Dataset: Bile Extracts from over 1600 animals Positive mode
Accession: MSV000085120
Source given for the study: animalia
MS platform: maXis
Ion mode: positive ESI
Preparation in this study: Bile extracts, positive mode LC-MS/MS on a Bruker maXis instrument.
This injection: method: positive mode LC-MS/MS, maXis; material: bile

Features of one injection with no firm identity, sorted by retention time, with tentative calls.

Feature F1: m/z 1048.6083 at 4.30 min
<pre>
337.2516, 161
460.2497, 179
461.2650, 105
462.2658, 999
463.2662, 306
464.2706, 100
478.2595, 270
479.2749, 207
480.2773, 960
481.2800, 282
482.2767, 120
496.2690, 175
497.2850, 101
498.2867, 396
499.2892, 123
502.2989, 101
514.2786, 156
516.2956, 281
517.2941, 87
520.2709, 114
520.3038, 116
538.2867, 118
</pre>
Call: [2M+NH4]+ of C26H45NO7S; a weak lead is Taurocholic acid, CC(CCC(=O)NCCS(=O)(=O)O)C1CCC2C3C(O)CC4CC(O)CCC4(C)C3CC(O)C12C or something close to it. Class: Steroids and steroid derivatives. This ion alone may not settle the call.

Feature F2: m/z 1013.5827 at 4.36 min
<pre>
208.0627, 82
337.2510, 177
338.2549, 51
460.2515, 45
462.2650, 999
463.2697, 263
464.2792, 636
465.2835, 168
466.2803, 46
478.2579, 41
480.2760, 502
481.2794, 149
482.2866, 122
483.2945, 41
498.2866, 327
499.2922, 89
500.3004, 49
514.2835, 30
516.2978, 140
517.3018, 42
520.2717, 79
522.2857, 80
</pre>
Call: Best ion formula, uncertain: C52H89N2O13S2+. This ion alone may not settle the call.
Annotated peaks: 208.0627 = C7H14NO4S+

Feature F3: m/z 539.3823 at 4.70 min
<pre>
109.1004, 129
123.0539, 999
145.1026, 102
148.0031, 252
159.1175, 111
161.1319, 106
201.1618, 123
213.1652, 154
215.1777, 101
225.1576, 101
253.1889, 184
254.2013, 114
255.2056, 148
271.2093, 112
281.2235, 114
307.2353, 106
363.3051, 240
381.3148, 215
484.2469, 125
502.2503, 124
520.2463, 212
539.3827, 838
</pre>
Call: By mass alone: 161.1319 C12H17+. Formula: undetermined. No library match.

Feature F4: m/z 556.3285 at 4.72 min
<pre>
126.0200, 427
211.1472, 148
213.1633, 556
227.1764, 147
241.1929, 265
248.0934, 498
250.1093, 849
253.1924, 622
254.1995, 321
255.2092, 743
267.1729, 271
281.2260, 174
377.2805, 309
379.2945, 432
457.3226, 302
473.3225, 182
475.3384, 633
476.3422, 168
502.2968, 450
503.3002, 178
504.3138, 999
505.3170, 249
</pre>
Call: Ion formula C29H50NO7S+; adduct and structure open. Class: Steroids and steroid derivatives. This scan alone may not settle the call.
Annotated peaks: 126.0200 = C2H8NO3S+; 211.1472 = C16H19+; 213.1633 = C16H21+; 227.1764 = C17H23+; 241.1929 = C18H25+; 248.0934 = C10H18NO4S+; 250.1093 = C10H20NO4S+; 253.1924 = C19H25+; 255.2092 = C19H27+; 267.1729 = C19H23O+; 377.2805 = C27H37O+; 379.2945 = C27H39O+; 475.3384 = C29H47O5+; 502.2968 = C29H44NO4S+

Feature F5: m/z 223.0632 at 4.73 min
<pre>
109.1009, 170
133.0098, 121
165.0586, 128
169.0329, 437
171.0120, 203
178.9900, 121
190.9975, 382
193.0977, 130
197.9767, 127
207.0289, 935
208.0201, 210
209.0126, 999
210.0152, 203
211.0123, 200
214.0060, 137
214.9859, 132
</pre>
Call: Likely metal adduct ion.

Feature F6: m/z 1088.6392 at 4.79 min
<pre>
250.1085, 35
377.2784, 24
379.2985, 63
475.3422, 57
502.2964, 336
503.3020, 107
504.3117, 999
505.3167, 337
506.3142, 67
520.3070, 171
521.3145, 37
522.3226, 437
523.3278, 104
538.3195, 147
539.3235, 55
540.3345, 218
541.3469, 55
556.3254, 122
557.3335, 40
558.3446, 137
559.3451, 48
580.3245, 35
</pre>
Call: Best ion formula, uncertain: C58H99NNaO12S2+. This ion alone may not settle the call.

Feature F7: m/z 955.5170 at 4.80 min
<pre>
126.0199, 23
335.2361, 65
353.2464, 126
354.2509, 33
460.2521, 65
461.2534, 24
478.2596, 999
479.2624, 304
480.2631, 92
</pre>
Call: Ion C52H79N2O10S2+, likely [2M+H]+ of C26H39NO5S; structure open. This ion alone may not settle the call.

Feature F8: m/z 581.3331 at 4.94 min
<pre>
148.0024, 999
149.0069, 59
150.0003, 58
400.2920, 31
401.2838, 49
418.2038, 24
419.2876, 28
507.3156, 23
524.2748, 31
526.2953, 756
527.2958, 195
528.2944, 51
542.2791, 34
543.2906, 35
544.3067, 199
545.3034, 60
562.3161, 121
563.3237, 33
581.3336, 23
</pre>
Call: Best ion formula, uncertain: C29H51NNaO7S+. What was isolated is the M+1 isotope of that ion.

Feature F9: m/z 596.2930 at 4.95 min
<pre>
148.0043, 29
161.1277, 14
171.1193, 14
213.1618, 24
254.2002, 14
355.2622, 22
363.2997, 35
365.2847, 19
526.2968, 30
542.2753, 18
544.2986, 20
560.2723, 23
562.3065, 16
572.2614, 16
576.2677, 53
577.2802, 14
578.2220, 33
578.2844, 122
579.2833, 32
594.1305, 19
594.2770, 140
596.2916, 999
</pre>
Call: Losses from the precursor: H2O to 578.2844, H2S to 562.3065, 2 H2O to 560.2723. Ranked ion formulas (unconfirmed): C36H42N3O3S+ (84% of fragment height). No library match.

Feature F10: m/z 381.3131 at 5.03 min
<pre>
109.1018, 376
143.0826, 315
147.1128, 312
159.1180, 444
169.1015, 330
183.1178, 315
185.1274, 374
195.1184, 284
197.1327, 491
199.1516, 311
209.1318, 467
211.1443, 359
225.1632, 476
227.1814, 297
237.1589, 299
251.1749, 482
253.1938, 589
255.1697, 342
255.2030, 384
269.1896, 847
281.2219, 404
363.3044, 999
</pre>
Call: Best ion formula, uncertain: C27H41O+.

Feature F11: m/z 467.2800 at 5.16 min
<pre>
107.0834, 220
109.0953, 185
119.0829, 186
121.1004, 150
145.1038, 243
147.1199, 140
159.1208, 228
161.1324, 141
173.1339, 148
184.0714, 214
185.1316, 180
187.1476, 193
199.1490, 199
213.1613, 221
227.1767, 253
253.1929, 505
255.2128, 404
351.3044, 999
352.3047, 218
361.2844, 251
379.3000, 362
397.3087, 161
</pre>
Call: Ion formula C26H43O5S+; adduct and structure open. This scan alone may not settle the call.
Annotated peaks: 107.0834 = C8H11+; 121.1004 = C9H13+; 145.1038 = C8H17S+; 147.1199 = C8H19S+; 159.1208 = C9H19S+; 161.1324 = C12H17+; 173.1339 = C10H21S+; 185.1316 = C14H17+; 187.1476 = C14H19+; 213.1613 = C16H21+; 227.1767 = C17H23+; 253.1929 = C19H25+; 255.2128 = C16H31S+; 351.3044 = C23H43S+; 379.3000 = C24H43OS+

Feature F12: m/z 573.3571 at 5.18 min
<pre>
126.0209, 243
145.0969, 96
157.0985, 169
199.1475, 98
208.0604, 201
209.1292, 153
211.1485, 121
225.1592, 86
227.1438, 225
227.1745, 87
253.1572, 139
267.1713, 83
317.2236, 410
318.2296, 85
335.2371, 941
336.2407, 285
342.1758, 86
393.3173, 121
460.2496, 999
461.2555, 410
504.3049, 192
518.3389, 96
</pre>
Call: Best ion formula, uncertain: C29H53N2O7S+. This scan alone may not settle the call.
Annotated peaks: 126.0209 = C2H8NO3S+; 145.0969 = C6H13N2O2+; 199.1475 = C15H19+; 225.1592 = C12H21N2O2+; 227.1745 = C12H23N2O2+; 460.2496 = C26H38NO4S+

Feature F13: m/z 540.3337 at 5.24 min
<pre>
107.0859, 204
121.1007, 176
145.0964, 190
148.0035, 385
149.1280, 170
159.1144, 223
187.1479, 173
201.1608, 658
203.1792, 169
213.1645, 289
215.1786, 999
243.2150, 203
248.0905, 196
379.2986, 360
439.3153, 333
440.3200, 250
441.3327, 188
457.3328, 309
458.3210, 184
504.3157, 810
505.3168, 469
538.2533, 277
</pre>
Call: Best ion formula, uncertain: C29H50NO6S+.
Annotated peaks: 107.0859 = C8H11+; 121.1007 = C9H13+; 159.1144 = C12H15+; 187.1479 = C14H19+; 201.1608 = C15H21+; 203.1792 = C15H23+; 215.1786 = C16H23+; 243.2150 = C15H31S+; 248.0905 = C13H14NO4+; 439.3153 = C29H43O3+; 440.3200 = C25H46NO3S+; 458.3210 = C28H44NO4+; 504.3157 = C29H46NO4S+

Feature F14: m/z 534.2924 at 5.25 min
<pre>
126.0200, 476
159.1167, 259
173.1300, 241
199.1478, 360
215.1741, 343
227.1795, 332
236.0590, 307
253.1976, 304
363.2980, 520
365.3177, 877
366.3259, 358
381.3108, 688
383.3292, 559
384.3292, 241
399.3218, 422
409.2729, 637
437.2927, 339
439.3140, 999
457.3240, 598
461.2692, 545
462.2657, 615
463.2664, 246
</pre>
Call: A weak lead: LPC 16:0, C24H50NO7P, [M+K]+. This ion alone may not settle the call.
Annotated peaks: 159.1167 = C12H15+; 173.1300 = C13H17+; 199.1478 = C15H19+; 227.1795 = C17H23+

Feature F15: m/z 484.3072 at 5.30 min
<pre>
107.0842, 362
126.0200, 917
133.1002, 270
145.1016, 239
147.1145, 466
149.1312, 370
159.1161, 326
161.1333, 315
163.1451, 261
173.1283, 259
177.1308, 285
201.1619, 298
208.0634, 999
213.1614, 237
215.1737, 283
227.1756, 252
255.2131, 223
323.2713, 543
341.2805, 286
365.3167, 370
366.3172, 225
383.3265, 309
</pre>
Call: Tentatively Taurolithocholic acid, CC(CCC(=O)NCCS(=O)(=O)O)C1CCC2C3CCC4CC(O)CCC4(C)C3CCC12C (C26H45NO5S, [M+H]+). Class: Steroids and steroid derivatives.
Annotated peaks: 107.0842 = C8H11+; 126.0200 = C2H8NO3S+; 133.1002 = C10H13+; 145.1016 = C11H13+; 147.1145 = C11H15+; 149.1312 = C11H17+; 159.1161 = C12H15+; 177.1308 = C9H21OS+; 201.1619 = C15H21+; 208.0634 = C7H14NO4S+; 213.1614 = C16H21+; 255.2131 = C16H31S+; 323.2713 = C24H35+; 341.2805 = C24H37O+; 366.3172 = C23H44NS+
Ranked candidates for C26H45NO5S [M+H]+: 0.54 Taurolithocholic acid, CC(CCC(=O)NCCS(=O)(=O)O)C1CCC2C3CCC4CC(O)CCC4(C)C3CCC12C; 0.04 CC(CCC(=O)NCCS(=O)(=O)O)C1CCC2C3CCC4CC(O)CCC4(C)C3CC(C)C12; 0.42 something else

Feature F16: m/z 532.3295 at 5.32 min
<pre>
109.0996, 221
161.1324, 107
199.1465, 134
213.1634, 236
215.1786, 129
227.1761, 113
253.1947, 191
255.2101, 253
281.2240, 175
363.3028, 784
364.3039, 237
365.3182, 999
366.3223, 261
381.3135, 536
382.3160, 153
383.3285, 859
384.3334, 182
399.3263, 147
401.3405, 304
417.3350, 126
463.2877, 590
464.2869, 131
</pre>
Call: Ion C27H50NO7S+, likely [M+NH4]+ of C27H46O7S; structure open.
Annotated peaks: 109.0996 = C8H13+; 161.1324 = C12H17+; 199.1465 = C15H19+; 213.1634 = C16H21+; 215.1786 = C16H23+; 227.1761 = C17H23+; 281.2240 = C21H29+; 363.3028 = C24H43S+; 365.3182 = C24H45S+; 381.3135 = C24H45OS+; 383.3285 = C24H47OS+; 399.3263 = C24H47O2S+; 401.3405 = C24H49O2S+; 417.3350 = C24H49O3S+

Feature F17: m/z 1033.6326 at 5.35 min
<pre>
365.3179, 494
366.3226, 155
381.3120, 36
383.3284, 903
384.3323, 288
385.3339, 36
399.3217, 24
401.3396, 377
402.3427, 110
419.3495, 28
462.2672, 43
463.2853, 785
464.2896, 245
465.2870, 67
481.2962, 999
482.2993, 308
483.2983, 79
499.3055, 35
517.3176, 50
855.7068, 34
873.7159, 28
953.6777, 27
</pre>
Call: Best ion formula, uncertain: C54H97O14S2+.

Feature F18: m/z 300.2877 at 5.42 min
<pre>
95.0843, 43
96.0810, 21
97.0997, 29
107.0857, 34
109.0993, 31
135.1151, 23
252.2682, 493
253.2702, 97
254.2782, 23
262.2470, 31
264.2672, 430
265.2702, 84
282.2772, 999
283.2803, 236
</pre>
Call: Ion formula C18H38NO2+; adduct and structure open. This scan alone may not settle the call.
Annotated peaks: 95.0843 = C7H11+; 252.2682 = C17H34N+; 264.2672 = C18H34N+; 282.2772 = C18H36NO+

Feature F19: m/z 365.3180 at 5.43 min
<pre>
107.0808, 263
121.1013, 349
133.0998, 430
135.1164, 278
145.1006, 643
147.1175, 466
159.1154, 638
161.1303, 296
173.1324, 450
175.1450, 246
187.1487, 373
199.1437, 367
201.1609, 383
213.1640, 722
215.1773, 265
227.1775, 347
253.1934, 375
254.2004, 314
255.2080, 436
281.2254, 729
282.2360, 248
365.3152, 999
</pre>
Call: Best ion formula, uncertain: C27H41+. Possibly formed in the source.
Annotated peaks: 121.1013 = C9H13+; 133.0998 = C10H13+; 135.1164 = C10H15+; 145.1006 = C11H13+; 147.1175 = C11H15+; 159.1154 = C12H15+; 161.1303 = C12H17+; 173.1324 = C13H17+; 187.1487 = C14H19+; 201.1609 = C15H21+; 213.1640 = C16H21+; 215.1773 = C16H23+; 227.1775 = C17H23+; 253.1934 = C19H25+; 255.2080 = C19H27+; 281.2254 = C21H29+; 365.3152 = C27H41+ precursor

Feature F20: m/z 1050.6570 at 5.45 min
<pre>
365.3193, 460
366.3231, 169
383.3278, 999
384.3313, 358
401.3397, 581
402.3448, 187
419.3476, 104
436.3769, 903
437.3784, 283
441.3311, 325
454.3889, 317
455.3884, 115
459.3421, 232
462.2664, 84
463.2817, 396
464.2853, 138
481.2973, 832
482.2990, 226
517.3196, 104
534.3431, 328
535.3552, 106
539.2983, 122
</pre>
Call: Ion C54H100NO14S2+, likely [2M+NH4]+ of C27H48O7S; structure open. This ion alone may not settle the call.
Annotated peaks: 383.3278 = C27H43O+; 419.3476 = C27H47O3+; 436.3769 = C27H50NO3+; 441.3311 = C29H45O3+; 454.3889 = C27H52NO4+; 459.3421 = C29H47O4+

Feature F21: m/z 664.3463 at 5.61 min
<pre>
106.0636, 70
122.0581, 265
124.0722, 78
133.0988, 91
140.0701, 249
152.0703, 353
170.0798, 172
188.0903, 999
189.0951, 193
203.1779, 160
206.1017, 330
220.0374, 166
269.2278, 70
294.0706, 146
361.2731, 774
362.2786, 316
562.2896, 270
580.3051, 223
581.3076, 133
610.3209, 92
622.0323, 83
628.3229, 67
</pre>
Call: Ion C31H55NO12P+, likely [M+H]+ of C31H54NO12P; structure open.
Annotated peaks: 106.0636 = C7H8N+; 122.0581 = C7H8NO+; 133.0988 = C10H13+; 140.0701 = C7H10NO2+; 152.0703 = C8H10NO2+; 170.0798 = C8H12NO3+; 188.0903 = C8H14NO4+; 203.1779 = C15H23+; 206.1017 = C8H16NO5+; 269.2278 = C20H29+; 294.0706 = C10H17NO7P+; 361.2731 = C23H37O3+; 581.3076 = C27H50O11P+; 628.3229 = C31H51NO10P+
Ranked candidates for C31H54NO12P [M+H]+: 0.13 CCCCCC=CCC=CCC=CCC=CCCCC(=O)OC(CO)COP(=O)(O)OCCNCC1(O)OCC(O)C(O)C1O (in silico); 0.06 CCCCCC=CCC=CCC=CCC=CCCCC(=O)OCC(O)COP(=O)(O)OCCNCC1(O)OCC(O)C(O)C1O (in silico); 0.81 something else

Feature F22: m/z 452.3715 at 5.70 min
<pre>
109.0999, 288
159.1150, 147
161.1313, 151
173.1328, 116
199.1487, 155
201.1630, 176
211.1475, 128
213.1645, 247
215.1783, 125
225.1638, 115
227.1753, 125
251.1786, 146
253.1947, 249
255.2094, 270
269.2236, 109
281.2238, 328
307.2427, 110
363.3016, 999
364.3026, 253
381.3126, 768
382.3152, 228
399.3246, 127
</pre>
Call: [M+NH4]+ of C27H46O4; a weak lead is C=CCOCCCC(C)C1CCC2C3C(O)CC4CC(O)CCC4(C)C3CC(O)C12C or something close to it. Class: Steroids and steroid derivatives.
Annotated peaks: 109.0999 = C8H13+; 159.1150 = C12H15+; 161.1313 = C12H17+; 173.1328 = C13H17+; 199.1487 = C15H19+; 201.1630 = C15H21+; 211.1475 = C16H19+; 213.1645 = C16H21+; 215.1783 = C16H23+; 225.1638 = C17H21+; 363.3016 = C27H39+; 381.3126 = C27H41O+; 399.3246 = C27H43O2+
